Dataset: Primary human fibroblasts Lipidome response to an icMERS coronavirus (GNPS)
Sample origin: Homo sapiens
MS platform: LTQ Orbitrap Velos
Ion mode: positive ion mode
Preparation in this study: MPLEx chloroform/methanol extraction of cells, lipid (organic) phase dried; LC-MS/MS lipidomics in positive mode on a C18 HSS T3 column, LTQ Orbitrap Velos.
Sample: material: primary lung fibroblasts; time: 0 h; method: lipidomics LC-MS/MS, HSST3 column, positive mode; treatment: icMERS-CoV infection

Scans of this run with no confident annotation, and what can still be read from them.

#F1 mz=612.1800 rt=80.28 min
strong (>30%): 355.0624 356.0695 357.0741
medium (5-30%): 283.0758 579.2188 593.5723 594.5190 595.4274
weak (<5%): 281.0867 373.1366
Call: Likely siloxane background ion. This scan alone may not settle the call.

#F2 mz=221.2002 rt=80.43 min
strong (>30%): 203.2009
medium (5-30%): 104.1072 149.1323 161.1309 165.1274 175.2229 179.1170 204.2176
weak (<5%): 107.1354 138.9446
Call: Small ions: 149.1323 C11H17+.

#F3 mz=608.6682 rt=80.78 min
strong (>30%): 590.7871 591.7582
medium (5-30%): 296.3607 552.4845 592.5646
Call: Likely inorganic or metal-containing ion.

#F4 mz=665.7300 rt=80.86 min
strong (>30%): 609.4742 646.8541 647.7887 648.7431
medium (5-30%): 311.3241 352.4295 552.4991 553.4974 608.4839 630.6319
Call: Likely inorganic or metal-containing ion. This scan alone may not settle the call.

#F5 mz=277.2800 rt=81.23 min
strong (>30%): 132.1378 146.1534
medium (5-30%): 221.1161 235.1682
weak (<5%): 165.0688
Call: No confident match or formula.

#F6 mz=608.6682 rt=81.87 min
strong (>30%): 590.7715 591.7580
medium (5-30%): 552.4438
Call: Likely inorganic or metal-containing ion. This scan alone may not settle the call.

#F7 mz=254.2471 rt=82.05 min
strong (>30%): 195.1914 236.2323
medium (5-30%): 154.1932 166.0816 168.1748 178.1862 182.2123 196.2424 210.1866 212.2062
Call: Ion formula probably C16H32NO+. Some main peaks are unassigned, so the spectrum may be mixed.

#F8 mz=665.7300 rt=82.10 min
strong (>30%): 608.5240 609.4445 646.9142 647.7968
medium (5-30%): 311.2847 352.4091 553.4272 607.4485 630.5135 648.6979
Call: Likely inorganic or metal-containing ion. This scan alone may not settle the call.

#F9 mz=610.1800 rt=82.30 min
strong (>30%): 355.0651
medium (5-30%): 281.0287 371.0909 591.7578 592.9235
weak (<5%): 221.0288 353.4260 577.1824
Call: Likely siloxane background ion. This scan alone may not settle the call.

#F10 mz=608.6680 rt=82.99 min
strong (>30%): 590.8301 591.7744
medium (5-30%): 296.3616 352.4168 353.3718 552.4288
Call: Likely inorganic or metal-containing ion.

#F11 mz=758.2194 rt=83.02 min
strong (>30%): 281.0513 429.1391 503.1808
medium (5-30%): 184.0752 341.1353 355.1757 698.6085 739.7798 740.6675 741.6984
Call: Likely siloxane background ion. This scan alone may not settle the call.

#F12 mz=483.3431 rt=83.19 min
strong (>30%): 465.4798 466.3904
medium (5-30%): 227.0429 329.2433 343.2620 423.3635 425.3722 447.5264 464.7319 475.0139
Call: Ion formula probably C29H48NaO4+. This ion alone may not settle the call.

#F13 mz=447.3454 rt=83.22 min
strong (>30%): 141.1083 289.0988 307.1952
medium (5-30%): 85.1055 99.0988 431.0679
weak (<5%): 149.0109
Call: Ion formula probably C28H47O4+. This scan alone may not settle the call. Some main peaks are unassigned, so the spectrum may be mixed.

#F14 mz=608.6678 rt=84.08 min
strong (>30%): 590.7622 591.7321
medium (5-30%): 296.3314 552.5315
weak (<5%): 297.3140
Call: Peaks explained: 297.3140 C20H41O+, 296.3314 C20H42N+. Ion formula probably C41H86NO+.

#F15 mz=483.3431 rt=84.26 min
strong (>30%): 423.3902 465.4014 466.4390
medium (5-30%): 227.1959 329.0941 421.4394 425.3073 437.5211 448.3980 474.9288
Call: Ion formula probably C29H48NaO4+. This ion alone may not settle the call.

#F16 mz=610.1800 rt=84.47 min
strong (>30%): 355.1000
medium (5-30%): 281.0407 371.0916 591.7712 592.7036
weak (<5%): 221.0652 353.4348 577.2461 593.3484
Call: Likely siloxane background ion. This scan alone may not settle the call.

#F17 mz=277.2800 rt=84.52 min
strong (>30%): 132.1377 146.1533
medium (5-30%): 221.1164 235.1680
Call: No annotation.

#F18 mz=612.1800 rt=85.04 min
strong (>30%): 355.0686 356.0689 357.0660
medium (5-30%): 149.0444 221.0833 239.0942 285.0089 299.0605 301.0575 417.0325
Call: Likely siloxane background ion. This scan alone may not settle the call.

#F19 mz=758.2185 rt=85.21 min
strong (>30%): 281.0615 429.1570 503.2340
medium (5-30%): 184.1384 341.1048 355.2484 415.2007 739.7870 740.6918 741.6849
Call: Likely siloxane background ion. This scan alone may not settle the call.

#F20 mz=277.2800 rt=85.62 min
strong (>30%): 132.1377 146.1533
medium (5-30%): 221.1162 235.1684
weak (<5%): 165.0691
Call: Not annotated.

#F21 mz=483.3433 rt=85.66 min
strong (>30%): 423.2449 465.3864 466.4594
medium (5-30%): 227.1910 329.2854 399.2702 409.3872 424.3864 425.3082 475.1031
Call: Ion formula probably C29H48NaO4+. This ion alone may not settle the call.

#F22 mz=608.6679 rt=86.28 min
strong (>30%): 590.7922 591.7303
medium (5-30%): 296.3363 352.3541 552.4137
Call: Likely inorganic or metal-containing ion.

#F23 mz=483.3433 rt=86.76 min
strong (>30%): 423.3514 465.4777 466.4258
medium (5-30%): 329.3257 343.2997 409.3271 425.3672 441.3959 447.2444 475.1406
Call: Ion formula probably C29H48NaO4+. This ion alone may not settle the call.

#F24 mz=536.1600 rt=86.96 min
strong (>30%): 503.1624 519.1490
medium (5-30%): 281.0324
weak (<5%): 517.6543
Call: Likely siloxane background ion. This scan alone may not settle the call.

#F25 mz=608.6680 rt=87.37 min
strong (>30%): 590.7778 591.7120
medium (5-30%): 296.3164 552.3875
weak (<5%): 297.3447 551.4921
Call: Likely inorganic or metal-containing ion.

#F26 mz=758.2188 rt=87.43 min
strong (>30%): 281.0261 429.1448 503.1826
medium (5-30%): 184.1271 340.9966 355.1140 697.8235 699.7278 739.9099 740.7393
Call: Likely siloxane background ion. This scan alone may not settle the call.

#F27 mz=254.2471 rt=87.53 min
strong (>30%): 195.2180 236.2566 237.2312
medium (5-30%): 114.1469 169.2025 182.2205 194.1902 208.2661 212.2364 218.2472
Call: Ion formula probably C16H32NO+. This scan alone may not settle the call. Some main peaks are unassigned, so the spectrum may be mixed.

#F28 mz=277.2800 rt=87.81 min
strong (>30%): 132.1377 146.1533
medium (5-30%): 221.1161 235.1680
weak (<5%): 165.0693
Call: Not annotated.

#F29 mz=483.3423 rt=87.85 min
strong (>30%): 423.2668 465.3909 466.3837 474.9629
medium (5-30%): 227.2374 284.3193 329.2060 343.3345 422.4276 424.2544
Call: Ion formula probably C29H48NaO4+. This ion alone may not settle the call.

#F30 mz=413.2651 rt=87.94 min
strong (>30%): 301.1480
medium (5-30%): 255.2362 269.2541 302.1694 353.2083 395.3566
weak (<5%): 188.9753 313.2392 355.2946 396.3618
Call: Ion formula probably C24H38NaO4+.
